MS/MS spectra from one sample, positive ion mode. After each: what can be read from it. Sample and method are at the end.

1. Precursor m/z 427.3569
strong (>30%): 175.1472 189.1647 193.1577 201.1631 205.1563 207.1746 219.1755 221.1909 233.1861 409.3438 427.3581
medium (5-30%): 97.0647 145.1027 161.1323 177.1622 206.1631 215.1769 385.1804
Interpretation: Likely formula C29H46O2 ([M+H]+, ion C29H47O2+). Likely class: Prenol lipids. Observed at 6.0 min.
Annotated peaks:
- 97.0647 C6H9O+
- 161.1323 C12H17+
- 175.1472 C13H19+
- 193.1577 C13H21O+
- 201.1631 C15H21+
- 207.1746 C14H23O+
- 221.1909 C15H25O+
- 409.3438 C29H45O+ loss of H2O
- 427.3581 precursor

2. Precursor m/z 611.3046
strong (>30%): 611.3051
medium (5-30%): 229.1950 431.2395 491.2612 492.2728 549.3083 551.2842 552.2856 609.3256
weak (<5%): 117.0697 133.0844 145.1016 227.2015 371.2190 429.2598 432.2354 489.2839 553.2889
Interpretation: Best ion formula, uncertain: C29H48NaO12+. This scan alone may not settle the call. Observed at 6.0 min.
Annotated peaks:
- 117.0697 C9H9+
- 145.1016 C11H13+
- 227.2015 C14H27O2+
- 229.1950 C17H25+
- 371.2190 C21H32NaO4+
- 429.2598 C24H38NaO5+ loss of C5H10O7
- 431.2395 C23H36NaO6+ loss of C6H12O6
- 492.2728 C27H40O8+•
- 611.3051 precursor

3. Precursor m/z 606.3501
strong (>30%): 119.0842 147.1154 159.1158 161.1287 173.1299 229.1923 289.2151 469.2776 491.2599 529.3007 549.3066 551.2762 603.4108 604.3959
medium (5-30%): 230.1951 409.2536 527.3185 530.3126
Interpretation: Best ion formula, uncertain: C29H52NO12+. This scan alone may not settle the call. Observed at 6.0 min.

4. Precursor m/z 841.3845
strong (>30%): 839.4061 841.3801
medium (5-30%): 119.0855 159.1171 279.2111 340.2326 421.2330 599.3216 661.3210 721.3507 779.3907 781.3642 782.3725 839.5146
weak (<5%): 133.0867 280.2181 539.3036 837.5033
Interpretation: Best ion formula, uncertain: C39H62NaO18+. Another ion of the same compound would help confirm this. Observed at 6.0 min.
Annotated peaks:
- 119.0855 C9H11+
- 159.1171 C12H15+
- 279.2111 C21H27+
- 421.2330 C25H34NaO4+
- 661.3210 C33H50NaO12+ loss of C6H12O6
- 841.3801 precursor

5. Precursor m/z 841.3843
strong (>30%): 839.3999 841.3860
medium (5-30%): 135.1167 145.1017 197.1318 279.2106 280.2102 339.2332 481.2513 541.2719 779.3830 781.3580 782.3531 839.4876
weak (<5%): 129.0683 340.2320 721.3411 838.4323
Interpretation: Best ion formula, uncertain: C39H62NaO18+. Another ion of the same compound would help confirm this. Observed at 6.0 min.

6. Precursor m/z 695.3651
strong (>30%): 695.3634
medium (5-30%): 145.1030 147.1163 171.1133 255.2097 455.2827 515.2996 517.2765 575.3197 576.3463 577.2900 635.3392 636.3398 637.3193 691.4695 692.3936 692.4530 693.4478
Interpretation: Ion formula C36H55O13+; adduct and structure open. This scan alone may not settle the call. Observed at 6.0 min.

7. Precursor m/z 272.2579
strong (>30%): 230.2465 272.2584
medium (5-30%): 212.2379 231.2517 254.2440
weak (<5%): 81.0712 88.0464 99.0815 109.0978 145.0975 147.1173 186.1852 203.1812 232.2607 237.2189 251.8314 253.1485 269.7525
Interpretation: Likely formula C16H33NO2 ([M+H]+, ion C16H34NO2+). This scan alone may not settle the call. Observed at 6.0 min.
Annotated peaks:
- 212.2379 C14H30N+ loss of C2H4O2
- 230.2465 C14H32NO+ loss of C2H2O
- 272.2584 precursor

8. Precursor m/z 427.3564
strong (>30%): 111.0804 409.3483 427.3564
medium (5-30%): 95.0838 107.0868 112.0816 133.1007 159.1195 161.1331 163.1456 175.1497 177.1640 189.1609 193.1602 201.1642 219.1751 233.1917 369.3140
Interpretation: Ion formula C29H47O2+; adduct and structure open. This scan alone may not settle the call. Observed at 6.0 min.
Annotated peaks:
- 111.0804 C7H11O+
- 133.1007 C10H13+
- 161.1331 C12H17+
- 177.1640 C13H21+
- 201.1642 C15H21+
- 219.1751 C15H23O+
- 369.3140 C26H41O+ loss of C3H6O
- 427.3564 precursor

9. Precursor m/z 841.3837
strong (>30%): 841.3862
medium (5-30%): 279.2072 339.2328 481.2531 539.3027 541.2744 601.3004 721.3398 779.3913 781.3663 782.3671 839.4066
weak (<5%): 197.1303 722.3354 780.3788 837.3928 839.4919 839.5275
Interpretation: Best ion formula, uncertain: C39H62NaO18+. Another ion of the same compound would help confirm this. Observed at 6.0 min.
Annotated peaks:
- 339.2328 C23H31O2+
- 481.2531 C27H38NaO6+
- 541.2744 C29H42NaO8+
- 780.3788 C36H60O18+•
- 781.3663 C39H57O16+ loss of H5NaO2
- 841.3862 precursor

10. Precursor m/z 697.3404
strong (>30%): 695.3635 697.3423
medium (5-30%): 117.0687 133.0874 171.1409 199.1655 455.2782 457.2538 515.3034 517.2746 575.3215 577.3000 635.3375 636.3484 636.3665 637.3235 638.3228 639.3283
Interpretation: Best ion formula, uncertain: C33H54NaO14+. This scan alone may not settle the call. Observed at 6.0 min.
Annotated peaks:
- 117.0687 C9H9+
- 455.2782 C26H40NaO5+
- 457.2538 C25H38NaO6+
- 515.3034 C23H47O12+ loss of C10H7NaO2
- 517.2746 C27H42NaO8+ loss of C6H12O6
- 635.3375 C32H52NaO11+ loss of CH2O3
- 637.3235 C33H49O12+ loss of H5NaO2
- 638.3228 C31H51NaO12+•
- 697.3423 precursor

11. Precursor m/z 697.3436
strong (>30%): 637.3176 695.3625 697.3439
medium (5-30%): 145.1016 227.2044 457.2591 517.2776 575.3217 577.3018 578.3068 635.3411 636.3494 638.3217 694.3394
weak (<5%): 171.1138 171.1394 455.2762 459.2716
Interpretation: Best ion formula, uncertain: C33H54NaO14+. This scan alone may not settle the call. Observed at 6.0 min.
Annotated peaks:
- 145.1016 C11H13+
- 455.2762 C26H40NaO5+
- 517.2776 C27H42NaO8+ loss of C6H12O6
- 575.3217 C32H47O9+ loss of CH7NaO5
- 577.3018 C31H45O10+ loss of C2H9NaO4
- 635.3411 C32H52NaO11+ loss of CH2O3
- 637.3176 C31H50NaO12+ loss of C2H4O2
- 697.3439 precursor

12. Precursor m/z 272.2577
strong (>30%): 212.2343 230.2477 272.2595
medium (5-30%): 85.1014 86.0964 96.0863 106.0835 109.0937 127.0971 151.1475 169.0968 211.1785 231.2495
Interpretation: Ion formula C16H34NO2+; adduct and structure open. This scan alone may not settle the call. Observed at 6.0 min.
Annotated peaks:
- 85.1014 C6H13+ loss of C10H21NO2
- 86.0964 C5H12N+ loss of C11H22O2
- 230.2477 C14H32NO+ loss of C2H2O
- 272.2595 precursor

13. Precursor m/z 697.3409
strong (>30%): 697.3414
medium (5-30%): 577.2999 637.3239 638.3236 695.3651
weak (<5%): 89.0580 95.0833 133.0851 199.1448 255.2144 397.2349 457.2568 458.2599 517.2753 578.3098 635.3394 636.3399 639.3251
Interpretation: Best ion formula, uncertain: C33H54NaO14+. This scan alone may not settle the call. Observed at 6.0 min.
Annotated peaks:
- 133.0851 C6H13O3+
- 397.2349 C23H34NaO4+
- 457.2568 C25H38NaO6+
- 517.2753 C27H42NaO8+ loss of C6H12O6
- 578.3098 C31H46O10+•
- 635.3394 C32H52NaO11+ loss of CH2O3
- 637.3239 C33H49O12+ loss of H5NaO2
- 638.3236 C31H51NaO12+•
- 697.3414 precursor

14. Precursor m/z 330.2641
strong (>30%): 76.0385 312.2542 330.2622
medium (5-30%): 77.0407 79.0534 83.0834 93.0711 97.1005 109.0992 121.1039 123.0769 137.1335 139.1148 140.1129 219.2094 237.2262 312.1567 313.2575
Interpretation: [M+H]+ of C18H35NO4; a weak lead is 3-hydroxyhexadecanoyl glycine, CCCCCCCCCCCCCC(O)CC(=O)NCC(=O)O or something close to it. This scan alone may not settle the call. Observed at 6.0 min.
Annotated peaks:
- 76.0385 C2H6NO2+
- 79.0534 C6H7+
- 97.1005 C7H13+
- 219.2094 C16H27+ loss of C2H9NO4
- 312.2542 C18H34NO3+ loss of H2O
- 330.2622 precursor
Chance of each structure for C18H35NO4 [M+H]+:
- 3-hydroxyhexadecanoyl glycine, CCCCCCCCCCCCCC(O)CC(=O)NCC(=O)O 0.19
- none of these 0.81

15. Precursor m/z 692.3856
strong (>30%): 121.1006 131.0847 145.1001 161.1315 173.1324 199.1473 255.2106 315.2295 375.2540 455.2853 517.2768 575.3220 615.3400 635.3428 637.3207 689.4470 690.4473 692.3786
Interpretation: Best ion formula, uncertain: C33H58NO14+. This scan alone may not settle the call. Observed at 6.0 min.
Annotated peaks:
- 121.1006 C9H13+
- 131.0847 C10H11+
- 145.1001 C11H13+
- 161.1315 C12H17+
- 173.1324 C13H17+
- 199.1473 C15H19+
- 255.2106 C19H27+
- 315.2295 C21H31O2+
- 375.2540 C23H35O4+
- 455.2853 C21H43O10+
- 575.3220 C32H47O9+ loss of CH11NO5
- 615.3400 C31H51O12+ loss of C2H7NO2
- 692.3786 precursor

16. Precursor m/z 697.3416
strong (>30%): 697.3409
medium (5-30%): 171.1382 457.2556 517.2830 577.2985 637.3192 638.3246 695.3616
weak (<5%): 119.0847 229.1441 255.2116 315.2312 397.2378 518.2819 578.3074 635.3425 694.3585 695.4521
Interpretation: Best ion formula, uncertain: C33H54NaO14+. This scan alone may not settle the call. Observed at 6.1 min.
Annotated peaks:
- 119.0847 C9H11+
- 171.1382 C10H19O2+
- 229.1441 C12H21O4+
- 255.2116 C19H27+
- 315.2312 C21H31O2+
- 457.2556 C25H38NaO6+
- 517.2830 C22H45O13+ loss of C11H9NaO
- 518.2819 C27H43NaO8+•
- 635.3425 C32H52NaO11+ loss of CH2O3
- 637.3192 C31H50NaO12+ loss of C2H4O2
- 697.3409 precursor

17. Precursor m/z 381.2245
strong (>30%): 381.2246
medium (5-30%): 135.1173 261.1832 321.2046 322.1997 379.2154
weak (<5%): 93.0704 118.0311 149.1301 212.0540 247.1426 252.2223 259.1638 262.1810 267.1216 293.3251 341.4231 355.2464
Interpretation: Best ion formula, uncertain: C19H34NaO6+. Observed at 6.1 min.
Annotated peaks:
- 93.0704 C7H9+
- 135.1173 C10H15+
- 381.2246 precursor

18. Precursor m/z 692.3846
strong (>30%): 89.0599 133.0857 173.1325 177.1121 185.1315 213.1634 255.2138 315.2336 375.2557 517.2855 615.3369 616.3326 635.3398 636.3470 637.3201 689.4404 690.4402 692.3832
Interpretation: Best ion formula, uncertain: C33H58NO14+. This scan alone may not settle the call. Observed at 6.1 min.
Annotated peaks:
- 89.0599 C4H9O2+
- 133.0857 C6H13O3+
- 173.1325 C13H17+
- 185.1315 C14H17+
- 213.1634 C16H21+
- 375.2557 C26H33NO+•
- 517.2855 C22H45O13+ loss of C11H13NO
- 615.3369 C31H51O12+ loss of C2H7NO2
- 616.3326 C30H50NO12+ loss of C3H8O2
- 692.3832 precursor

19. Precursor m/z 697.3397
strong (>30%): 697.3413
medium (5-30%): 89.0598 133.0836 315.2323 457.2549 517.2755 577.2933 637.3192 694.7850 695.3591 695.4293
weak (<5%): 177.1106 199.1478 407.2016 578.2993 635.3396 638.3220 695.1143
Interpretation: Best ion formula, uncertain: C33H54NaO14+. This scan alone may not settle the call. Observed at 6.1 min.

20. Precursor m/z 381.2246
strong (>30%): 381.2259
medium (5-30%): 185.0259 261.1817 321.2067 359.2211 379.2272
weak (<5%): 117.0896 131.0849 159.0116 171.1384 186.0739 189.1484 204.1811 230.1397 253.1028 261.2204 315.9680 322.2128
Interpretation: Best ion formula, uncertain: C19H34NaO6+. Observed at 6.1 min.

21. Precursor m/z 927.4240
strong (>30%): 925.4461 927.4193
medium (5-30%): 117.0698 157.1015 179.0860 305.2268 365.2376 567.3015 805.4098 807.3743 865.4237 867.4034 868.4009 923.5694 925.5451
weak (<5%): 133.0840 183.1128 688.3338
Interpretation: Best ion formula, uncertain: C43H68NaO20+. This scan alone may not settle the call. Observed at 6.1 min.

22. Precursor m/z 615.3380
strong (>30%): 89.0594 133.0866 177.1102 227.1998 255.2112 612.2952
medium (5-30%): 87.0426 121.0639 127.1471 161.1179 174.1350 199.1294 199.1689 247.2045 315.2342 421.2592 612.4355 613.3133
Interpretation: Low-mass fragments fit 161.1179 C8H17O3+, 133.0866 C6H13O3+, 127.1471 C9H19+, 89.0594 C4H9O2+. Observed at 6.1 min.

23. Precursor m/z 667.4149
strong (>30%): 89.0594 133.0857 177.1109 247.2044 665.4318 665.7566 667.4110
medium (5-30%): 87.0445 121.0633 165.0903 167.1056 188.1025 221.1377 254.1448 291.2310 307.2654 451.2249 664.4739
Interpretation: Low-mass fragments fit 89.0594 C4H9O2+, 87.0445 C4H7O2+. Observed at 6.1 min.

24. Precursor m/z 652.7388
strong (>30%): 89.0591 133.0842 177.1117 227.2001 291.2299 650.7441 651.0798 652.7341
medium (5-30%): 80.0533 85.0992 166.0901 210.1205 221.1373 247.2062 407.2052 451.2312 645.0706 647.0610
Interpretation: Low-mass fragments fit 89.0591 C4H9O2+. Observed at 6.1 min.

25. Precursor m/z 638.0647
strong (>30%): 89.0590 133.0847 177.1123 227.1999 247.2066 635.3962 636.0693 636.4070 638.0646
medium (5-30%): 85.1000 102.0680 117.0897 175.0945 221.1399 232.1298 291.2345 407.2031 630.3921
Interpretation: Low-mass fragments fit 89.0590 C4H9O2+, 85.1000 C6H13+. Observed at 6.1 min.

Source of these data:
Sample origin: Homo sapiens
Mass spectrometer: maXis impact HD
Sample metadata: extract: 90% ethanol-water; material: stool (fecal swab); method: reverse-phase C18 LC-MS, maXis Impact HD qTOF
Study: American Gut Phase 1 - Metabolomics
